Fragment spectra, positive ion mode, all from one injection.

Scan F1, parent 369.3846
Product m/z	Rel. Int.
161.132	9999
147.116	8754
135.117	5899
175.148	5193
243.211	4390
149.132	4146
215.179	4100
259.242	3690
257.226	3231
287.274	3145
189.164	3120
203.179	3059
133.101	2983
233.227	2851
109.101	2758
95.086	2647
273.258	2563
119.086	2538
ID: Ranked ion formulas (unconfirmed): C23H49N2O+ 0.19. Fragments with one fitting formula: 161.132 C12H17+, 149.132 C11H17+, 147.116 C11H15+, 135.117 C10H15+, 133.101 C10H13+, 119.086 C9H11+, 109.101 C8H13+, 95.086 C7H11+. Elutes at 10.9 min.

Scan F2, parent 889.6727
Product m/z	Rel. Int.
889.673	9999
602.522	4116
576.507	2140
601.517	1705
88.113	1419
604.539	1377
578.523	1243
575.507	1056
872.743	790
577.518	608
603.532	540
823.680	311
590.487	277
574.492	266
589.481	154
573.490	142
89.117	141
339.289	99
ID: Tentative composition C55H94KO6+. Elutes at 9.9 min.
Fragment ions: 889.673: precursor; 823.680: C53H91O6+ (loss of C2H3K); 603.532: C39H71O4+; 602.522: C41H71K+•; 601.517: C39H69O4+; 577.518: C37H69O4+; 575.507: C37H67O4+

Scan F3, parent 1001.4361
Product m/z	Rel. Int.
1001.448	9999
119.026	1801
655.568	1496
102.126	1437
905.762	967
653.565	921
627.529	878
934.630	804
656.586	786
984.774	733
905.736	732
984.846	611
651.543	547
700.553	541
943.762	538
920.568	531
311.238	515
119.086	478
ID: Fragments with one fitting formula: 119.086 C9H11+. Elutes at 10.5 min.

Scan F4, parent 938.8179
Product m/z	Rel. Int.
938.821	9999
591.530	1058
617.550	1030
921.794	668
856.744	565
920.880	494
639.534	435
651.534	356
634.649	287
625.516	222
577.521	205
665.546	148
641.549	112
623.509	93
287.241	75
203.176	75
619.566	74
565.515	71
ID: The ion is C60H108NO6+. Estimated probability 0.99. Elutes at 10.5 min.
Fragment ions: 938.821: precursor; 921.794: C60H105O6+ (loss of NH3); 856.744: C54H98NO6+ (loss of C6H10); 651.534: C43H71O4+; 641.549: C42H73O4+; 639.534: C42H71O4+; 634.649: C42H84NO2+; 625.516: C41H69O4+; 619.566: C40H75O4+; 617.550: C40H73O4+; 577.521: C37H69O4+

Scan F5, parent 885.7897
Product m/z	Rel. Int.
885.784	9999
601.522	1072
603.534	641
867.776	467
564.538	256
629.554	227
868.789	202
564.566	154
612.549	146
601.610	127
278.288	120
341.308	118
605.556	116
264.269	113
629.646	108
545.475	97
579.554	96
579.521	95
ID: Tentative composition C57H105O6+. Elutes at 10.6 min.
Fragment ions: 885.784: precursor; 868.789: C57H104O5+•; 867.776: C57H103O5+ (loss of H2O); 629.554: C41H73O4+; 612.549: C41H72O3+•; 603.534: C39H71O4+; 601.522: C39H69O4+; 579.554: C41H71O+; 564.566: C41H72+•; 545.475: C32H65O6+

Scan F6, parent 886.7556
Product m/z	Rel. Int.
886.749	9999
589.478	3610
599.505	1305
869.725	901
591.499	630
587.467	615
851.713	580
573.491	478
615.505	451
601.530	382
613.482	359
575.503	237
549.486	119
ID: The ion is C55H100NO7+. Likely class: Glycerolipids. Estimated probability 0.98. Elutes at 9.0 min.
Fragment ions: 886.749: precursor; 869.725: C55H97O7+ (loss of NH3); 851.713: C55H95O6+ (loss of H2O + NH3); 613.482: C39H65O5+; 599.505: C39H67O4+; 591.499: C37H67O5+; 587.467: C37H63O5+; 575.503: C37H67O4+; 573.491: C37H65O4+

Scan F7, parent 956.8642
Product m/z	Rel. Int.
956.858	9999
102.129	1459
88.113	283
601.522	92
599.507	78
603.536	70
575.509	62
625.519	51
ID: Tentative composition C61H114NO6+. This spectrum alone may not be enough to confirm it. Estimated probability 0.63. Elutes at 10.2 min.
Fragment ions: 956.858: precursor; 603.536: C39H71O4+; 601.522: C39H69O4+; 599.507: C39H67O4+

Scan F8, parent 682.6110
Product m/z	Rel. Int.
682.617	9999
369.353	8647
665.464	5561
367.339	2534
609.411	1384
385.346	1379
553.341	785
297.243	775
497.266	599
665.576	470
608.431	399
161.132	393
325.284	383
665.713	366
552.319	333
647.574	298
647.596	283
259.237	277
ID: Likely the lipid CE 18:2;O (C45H76O3, [M+NH4]+). A better scan would help confirm this. Estimated probability 0.80. Elutes at 9.8 min.
Fragment ions: 682.617: precursor; 385.346: C27H45O+; 369.353: C27H45+; 297.243: C18H33O3+; 161.132: C12H17+

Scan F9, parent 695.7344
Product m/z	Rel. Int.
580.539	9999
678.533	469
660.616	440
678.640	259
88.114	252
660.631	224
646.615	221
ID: Likely inorganic or metal-containing ion. Estimated probability 0.80. Elutes at 8.9 min.

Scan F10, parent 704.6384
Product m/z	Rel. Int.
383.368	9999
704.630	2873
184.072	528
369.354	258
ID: [M+NH4]+ of C48H78O2; a weak lead is CCCCCC=CCC=CCC=CCCCCCCC(=O)OC1CCC2(C)C(=CCC3C2CCC2(C)C(C(C)C=CC(C)C(C)C)CCC32)C1 or something close to it. Likely class: Steroids and steroid derivatives. Estimated probability 0.65. Elutes at 10.6 min.
Fragment ions: 704.630: precursor; 383.368: C28H47+
Possible structures for C48H78O2 [M+NH4]+ (probability): 0.65 CCCCCC=CCC=CCC=CCCCCCCC(=O)OC1CCC2(C)C(=CCC3C2CCC2(C)C(C(C)C=CC(C)C(C)C)CCC32)C1; 0.35 not listed

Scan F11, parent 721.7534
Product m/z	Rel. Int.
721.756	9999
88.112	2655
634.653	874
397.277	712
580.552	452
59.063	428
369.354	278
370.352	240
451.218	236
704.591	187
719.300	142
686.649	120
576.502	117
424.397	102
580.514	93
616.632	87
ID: Ranked ion formulas (unconfirmed): C47H97N2O2+ 0.20. Fragments with one fitting formula: 88.112 C5H14N+. Elutes at 9.0 min.

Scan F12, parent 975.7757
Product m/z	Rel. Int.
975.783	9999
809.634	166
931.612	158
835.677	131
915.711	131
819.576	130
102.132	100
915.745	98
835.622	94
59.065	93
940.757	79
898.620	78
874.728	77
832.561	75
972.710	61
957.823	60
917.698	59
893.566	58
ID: Tentative composition C61H103N2O7+. Another ion of the same compound would help confirm this. Estimated probability 0.85. Elutes at 9.6 min.
Fragment ions: 975.783: precursor; 940.757: C61H100N2O5+•; 917.698: C57H93N2O7+ (loss of C4H10); 915.745: C60H99O6+ (loss of CH4N2O); 915.711: C59H95O7+ (loss of C2H8N2); 874.728: C57H96NO5+; 835.677: C54H91O6+; 835.622: C51H83N2O7+; 809.634: C51H85O7+

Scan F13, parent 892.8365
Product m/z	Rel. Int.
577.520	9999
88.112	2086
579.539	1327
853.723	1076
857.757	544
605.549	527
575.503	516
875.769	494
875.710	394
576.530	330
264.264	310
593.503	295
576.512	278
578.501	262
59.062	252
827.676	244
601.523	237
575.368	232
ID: The ion is C56H110NO6+. Likely class: Glycerolipids. A better scan would help confirm this. Estimated probability 0.90. Elutes at 10.3 min.
Fragment ions: 605.549: C39H73O4+; 577.520: C37H69O4+

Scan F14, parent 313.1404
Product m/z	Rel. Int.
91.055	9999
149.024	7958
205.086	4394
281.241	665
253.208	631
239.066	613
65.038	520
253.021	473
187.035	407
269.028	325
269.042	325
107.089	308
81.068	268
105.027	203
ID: Ranked ion formulas (unconfirmed): C14H21N2O6+ 0.45; C12H26O7P+ 0.25. Fragments with one fitting formula: 91.055 C7H7+. Often a marker: 91.055 (benzyl or tropylium); isomers are possible. Elutes at 11.1 min.

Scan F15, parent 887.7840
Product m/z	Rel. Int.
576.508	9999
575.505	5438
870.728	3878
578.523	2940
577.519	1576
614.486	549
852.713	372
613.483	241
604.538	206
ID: Tentative composition C56H104NO6+. Elutes at 9.7 min.

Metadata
Method: reversed-phase LC-MS positive mode QTOF
Run type: pooled QC
Title: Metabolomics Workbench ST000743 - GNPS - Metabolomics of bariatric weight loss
